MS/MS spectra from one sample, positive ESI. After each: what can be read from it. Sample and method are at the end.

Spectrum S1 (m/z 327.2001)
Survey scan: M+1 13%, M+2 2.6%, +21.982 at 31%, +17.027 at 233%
50-100%: 89.0592 [C4H9O2+]
20-50%: 133.0853 [C6H13O3+], 98.9836
5-20%: 177.1111 [C8H17O4+], 70.0648
0-5%: 73.0642, 174.9911, 116.9270, 129.1017, 87.0434, 227.0971, 221.2119, 327.2005 [C14H31O8+ precursor]
ID: Likely heptaethylene glycol, OCCOCCOCCOCCOCCOCCOCCO (C14H30O8, [M+H]+). Class: Organooxygen compounds. This ion alone may not settle the call. Elutes at 2.6 min. Collision energy 35.

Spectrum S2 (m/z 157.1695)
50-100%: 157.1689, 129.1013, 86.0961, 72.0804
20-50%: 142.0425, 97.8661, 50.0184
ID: Likely formula C9H20N2 ([M+H]+, ion C9H21N2+). Elutes at 2.7 min. Collision energy 35.

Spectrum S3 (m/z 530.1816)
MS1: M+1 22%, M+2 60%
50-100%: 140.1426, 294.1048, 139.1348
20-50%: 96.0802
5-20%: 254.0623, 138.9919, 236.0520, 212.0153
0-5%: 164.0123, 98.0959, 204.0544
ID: No annotation. Elutes at 2.6 min. Collision energy 35.

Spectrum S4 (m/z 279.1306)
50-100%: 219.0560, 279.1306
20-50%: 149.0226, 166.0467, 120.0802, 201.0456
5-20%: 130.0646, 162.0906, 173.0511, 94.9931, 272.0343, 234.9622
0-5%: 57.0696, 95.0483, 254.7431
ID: Ion formula C12H20N2NaO4+; adduct and structure open. This ion alone may not settle the call. The spectrum may be mixed. Elutes at 2.5 min. Collision energy 35.

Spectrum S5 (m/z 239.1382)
50-100%: 89.0592
20-50%: 133.0853, 98.0595 [C5H8NO+]
5-20%: 70.0647 [C4H8N+], 126.0543 [C6H8NO2+]
ID: Likely formula C12H18N2O3 ([M+H]+, ion C12H19N2O3+). The spectrum may be mixed. Elutes at 2.6 min. Collision energy 35.
Candidates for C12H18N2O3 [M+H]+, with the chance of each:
Secobarbital, C=CCC1(C(C)CCC)C(O)=NC(=O)N=C1O (15%)
none of these (85%)

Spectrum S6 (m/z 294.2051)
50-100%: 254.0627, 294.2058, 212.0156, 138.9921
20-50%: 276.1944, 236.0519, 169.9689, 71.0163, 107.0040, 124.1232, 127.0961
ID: Ion formula C17H28NO3+; adduct and structure open. This scan alone may not settle the call. Elutes at 2.6 min. Collision energy 35.

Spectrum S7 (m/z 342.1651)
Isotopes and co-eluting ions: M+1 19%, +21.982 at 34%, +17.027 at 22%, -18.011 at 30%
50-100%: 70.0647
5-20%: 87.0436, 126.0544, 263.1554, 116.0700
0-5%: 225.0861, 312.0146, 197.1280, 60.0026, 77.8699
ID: Formula candidates: C15H24N3O6+ (73% of fragment height). Top candidate: [M+H]+ of C15H23N3O6. Under C15H24N3O6+: fragments: 225.0861 C10H13N2O4+, 197.1280 C10H17N2O2+, 126.0544 C6H8NO2+, 116.0700 C5H10NO2+, 87.0436 C4H7O2+, 70.0647 C4H8N+. Elutes at 2.5 min. Collision energy 35.

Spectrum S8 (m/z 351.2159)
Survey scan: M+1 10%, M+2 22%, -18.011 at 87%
50-100%: 101.0592 [C5H9O2+], 69.0696 [C5H9+], 292.7695, 71.9438, 67.0538 [C5H7+]
ID: Likely formula C20H30O5 ([M+H]+, ion C20H31O5+). This scan alone may not settle the call. Elutes at 2.6 min. Collision energy 35.

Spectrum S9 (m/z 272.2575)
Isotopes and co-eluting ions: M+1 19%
50-100%: 272.2572 [C16H34NO2+ precursor]
20-50%: 58.0647 [C3H8N+], 104.0699 [C4H10NO2+]
5-20%: 57.0695 [C4H9+], 71.0851 [C5H11+]
0-5%: 141.0651, 85.1005 [C6H13+], 70.0647 [C4H8N+], 169.0959
ID: Likely 2-(Dodecyldimethylammonio)acetate, CCCCCCCCCCCC[N+](C)(C)CC(=O)[O-] or a close isomer (C16H33NO2, [M+H]+). Class: Carboxylic acids and derivatives. Elutes at 2.6 min. Collision energy 35.
Candidates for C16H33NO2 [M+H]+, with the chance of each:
2-(Dodecyldimethylammonio)acetate, CCCCCCCCCCCC[N+](C)(C)CC(=O)[O-] (82%)
none of these (18%)

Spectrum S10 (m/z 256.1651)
50-100%: 89.0592, 133.0852
20-50%: 239.1480
5-20%: 177.1113, 68.0490 [C4H6N+], 72.0803 [C4H10N+], 195.1218, 139.0859 [C7H11N2O+]
0-5%: 151.0958, 111.0910 [C6H11N2+], 130.0856, 70.0647
ID: Ion formula probably C12H22N3O3+. This ion alone may not settle the call. Elutes at 2.6 min. Collision energy 35.

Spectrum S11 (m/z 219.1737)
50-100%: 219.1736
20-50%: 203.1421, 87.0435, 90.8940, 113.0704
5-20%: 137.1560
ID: Ion formula C15H23O+; adduct and structure open. The spectrum may be mixed. Elutes at 2.7 min. Collision energy 35.

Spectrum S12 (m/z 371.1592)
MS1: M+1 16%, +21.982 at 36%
50-100%: 120.0802 [C8H10N+]
20-50%: 136.0751 [C8H10NO+], 182.0803 [C9H12NO3+], 165.0539 [C9H9O3+], 162.0906 [C10H12NO+]
5-20%: 123.0434 [C7H7O2+], 147.0433 [C9H7O2+], 119.0489 [C8H7O+], 89.0591
0-5%: 91.0538 [C7H7+], 190.0855, 128.8965
ID: Tentatively CC(=O)NC(Cc1ccccc1)C(=O)NC(Cc1ccc(O)cc1)C(=O)O or a related isomer (C20H22N2O5, [M+H]+). Elutes at 2.5 min. Collision energy 35.
Candidates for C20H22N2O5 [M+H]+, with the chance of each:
CC(=O)NC(Cc1ccccc1)C(=O)NC(Cc1ccc(O)cc1)C(=O)O (68%)
none of these (32%)

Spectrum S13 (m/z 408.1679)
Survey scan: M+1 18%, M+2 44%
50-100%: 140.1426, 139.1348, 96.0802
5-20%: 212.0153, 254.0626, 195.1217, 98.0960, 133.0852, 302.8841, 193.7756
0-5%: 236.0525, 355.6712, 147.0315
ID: Unassigned. Elutes at 2.6 min. Collision energy 35.

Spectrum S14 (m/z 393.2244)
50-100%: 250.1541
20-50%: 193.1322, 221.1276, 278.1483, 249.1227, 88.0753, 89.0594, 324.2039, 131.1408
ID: Unassigned. The spectrum may be mixed. Elutes at 2.6 min. Collision energy 35.

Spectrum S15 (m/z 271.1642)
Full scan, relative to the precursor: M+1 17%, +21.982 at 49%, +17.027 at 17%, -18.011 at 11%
50-100%: 70.0647 [C4H8N+], 116.0700 [C5H10NO2+], 112.0751 [C6H10NO+]
20-50%: 140.0700 [C7H10NO2+]
5-20%: 71.0852 [C5H11+], 128.0701 [C6H10NO2+], 99.0797 [C6H11O+], 173.0916 [C7H13N2O3+], 81.0693 [C6H9+]
0-5%: 155.8626, 227.1929, 245.7968, 144.0847, 147.0235, 161.8741
ID: Tentatively 1-[2-(hexanoylamino)acetyl]pyrrolidine-2-carboxylic acid, CCCCCC(=O)NCC(=O)N1CCCC1C(=O)O or a related isomer (C13H22N2O4, [M+H]+). Elutes at 2.6 min. Collision energy 35.
Candidates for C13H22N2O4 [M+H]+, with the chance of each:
1-[2-(hexanoylamino)acetyl]pyrrolidine-2-carboxylic acid, CCCCCC(=O)NCC(=O)N1CCCC1C(=O)O (50%)
none of these (50%)

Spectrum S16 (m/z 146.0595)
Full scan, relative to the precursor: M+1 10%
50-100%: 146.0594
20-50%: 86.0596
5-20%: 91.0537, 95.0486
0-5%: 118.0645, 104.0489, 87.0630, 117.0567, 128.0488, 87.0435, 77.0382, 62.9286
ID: Ion formula C9H8NO+; adduct and structure open. Elutes at 2.6 min. Collision energy 35.

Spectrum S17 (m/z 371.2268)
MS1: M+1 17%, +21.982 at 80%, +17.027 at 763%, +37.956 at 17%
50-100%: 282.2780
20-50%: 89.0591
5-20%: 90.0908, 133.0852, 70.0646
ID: Ion formula probably C16H35O9+. Much of the strong signal is not assigned to this ion. Elutes at 2.6 min. Collision energy 35.

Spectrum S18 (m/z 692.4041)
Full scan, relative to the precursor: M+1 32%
50-100%: 89.0592 [C4H9O2+], 675.3779 [C30H59O16+], 133.0853 [C6H13O3+]
20-50%: 87.0436 [C4H7O2+], 177.1114 [C8H17O4+], 692.4034 [C30H62NO16+ precursor], 155.0695 [C8H11O3+], 99.0435 [C5H7O2+]
5-20%: 111.0434 [C6H7O2+], 125.0591 [C7H9O2+], 305.1589 [C14H25O7+], 199.0960 [C10H15O4+], 95.0489 [C6H7O+], 375.2025, 239.1470 [C10H23O6+], 437.2380, 173.0803 [C8H13O4+], 188.2001 [C11H26NO+]
ID: Likely formula C30H58O16 ([M+NH4]+, ion C30H62NO16+). Elutes at 2.7 min. Collision energy 35.
Candidates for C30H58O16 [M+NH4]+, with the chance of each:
OCCOCCOCCOCCOCCOCCOC1COC2C(OCCOCCOCCOCCOCCOCCO)COC12 (in silico) (8%)
O=C(O)CCCCC(=O)OCCOCCOCCOCCOCCOCCOCCOCCOCCOCCOCCOCCO (4%)
O=C(CCCCC(=O)OCCOCCOCCOCCOCCOCCO)OCCOCCOCCOCCOCCOCCO (in silico) (3%)
none of these (85%)

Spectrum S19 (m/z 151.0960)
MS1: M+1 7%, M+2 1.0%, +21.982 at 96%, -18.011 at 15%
50-100%: 89.0592 [C4H9O2+]
ID: Likely Triethylene glycol, OCCOCCOCCO (C6H14O4, [M+H]+). Class: Organooxygen compounds. Elutes at 2.7 min. Collision energy 35.
Candidates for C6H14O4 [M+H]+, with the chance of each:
Triethylene glycol, OCCOCCOCCO (81%)
none of these (19%)

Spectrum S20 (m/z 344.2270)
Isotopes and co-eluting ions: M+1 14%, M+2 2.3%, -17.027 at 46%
50-100%: 89.0591 [C4H9O2+], 133.0852 [C6H13O3+], 328.2035
20-50%: 90.0625, 134.0885
5-20%: 178.1146, 177.1113 [C8H17O4+], 72.0804
0-5%: 86.0594, 328.2261, 240.1518, 86.0960
ID: Tentatively heptaethylene glycol, OCCOCCOCCOCCOCCOCCOCCO (C14H30O8, [M+NH4]+). Elutes at 2.6 min. Collision energy 35.
Candidates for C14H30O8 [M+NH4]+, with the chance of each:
heptaethylene glycol, OCCOCCOCCOCCOCCOCCOCCO (68%)
none of these (32%)

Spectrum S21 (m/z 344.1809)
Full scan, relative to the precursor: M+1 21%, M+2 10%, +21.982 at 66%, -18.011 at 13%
50-100%: 128.0700 [C6H10NO2+]
20-50%: 89.0592 [C4H9O2+]
5-20%: 86.0960 [C5H12N+], 241.1537 [C12H21N2O3+], 133.0853 [C6H13O3+], 327.2006, 114.0544 [C5H8NO2+], 156.0649 [C7H10NO3+], 146.0806 [C6H12NO3+]
0-5%: 142.0493 [C6H8NO3+], 86.0596 [C4H8NO+], 326.1696 [C15H24N3O5+], 146.1167, 68.0491
ID: Ion formula probably C15H26N3O6+. Elutes at 2.6 min. Collision energy 35.

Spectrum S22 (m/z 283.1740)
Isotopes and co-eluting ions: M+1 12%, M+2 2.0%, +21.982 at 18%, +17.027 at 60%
50-100%: 89.0592 [C4H9O2+]
20-50%: 133.0853 [C6H13O3+]
5-20%: 177.1113 [C8H17O4+]
ID: Likely Hexaethylene glycol, OCCOCCOCCOCCOCCOCCO (C12H26O7, [M+H]+). Class: Organooxygen compounds. Elutes at 2.6 min. Collision energy 35.
Candidates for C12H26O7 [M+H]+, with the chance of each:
Hexaethylene glycol, OCCOCCOCCOCCOCCOCCO (83%)
none of these (17%)

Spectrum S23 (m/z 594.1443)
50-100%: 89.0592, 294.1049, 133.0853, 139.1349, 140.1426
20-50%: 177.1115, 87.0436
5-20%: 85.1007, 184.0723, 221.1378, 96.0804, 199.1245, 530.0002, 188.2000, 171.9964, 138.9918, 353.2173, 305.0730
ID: Unknown. The spectrum may be mixed. Elutes at 2.7 min. Collision energy 35.

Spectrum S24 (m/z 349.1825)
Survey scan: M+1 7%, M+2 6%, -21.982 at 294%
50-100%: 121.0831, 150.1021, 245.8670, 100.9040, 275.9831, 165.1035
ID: Ion formula C14H30NaO8+; adduct and structure open. This ion alone may not settle the call. Much of the strong signal is not assigned to this ion. Elutes at 2.6 min. Collision energy 35.

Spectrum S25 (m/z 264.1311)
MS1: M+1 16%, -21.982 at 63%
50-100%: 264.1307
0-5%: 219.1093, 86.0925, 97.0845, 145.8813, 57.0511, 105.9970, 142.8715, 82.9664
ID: Ion formula C11H19N3NaO3+; adduct and structure open. This ion alone may not settle the call. Elutes at 2.7 min. Collision energy 35.

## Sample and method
Source: Homo sapiens
Mass spectrometer: Obitrap ID-X Tribrid
Study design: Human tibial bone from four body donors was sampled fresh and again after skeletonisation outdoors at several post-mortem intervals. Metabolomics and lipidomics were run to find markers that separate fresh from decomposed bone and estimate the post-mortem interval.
Run details: decomposition stage: Fresh; method: HILIC, positive ESI, metabolomics; material: tibial bone; clinical group: deceased body donor; time: 2-10 days (fresh, pre-placement)
Dataset: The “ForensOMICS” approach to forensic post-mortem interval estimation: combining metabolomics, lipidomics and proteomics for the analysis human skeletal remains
